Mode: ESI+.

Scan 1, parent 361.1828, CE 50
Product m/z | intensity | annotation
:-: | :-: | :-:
60.056 | 17 | 
70.065 | 100 | C4H8N+
84.081 | 15 | C5H10N+
153.877 | 16 | 
177.965 | 15 | 
Assignment: Ion C13H25N6O6+, likely [M+H]+ of C13H24N6O6; structure open. A better scan would help confirm this. Retention 15.2 min.

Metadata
Source: Escherichia coli
Instrument: Thermo Orbitrap Exploris 240
Sample: material: culture supernatant; strain: clinical isolate; treatment: untreated growth control; time: 0 h
Title: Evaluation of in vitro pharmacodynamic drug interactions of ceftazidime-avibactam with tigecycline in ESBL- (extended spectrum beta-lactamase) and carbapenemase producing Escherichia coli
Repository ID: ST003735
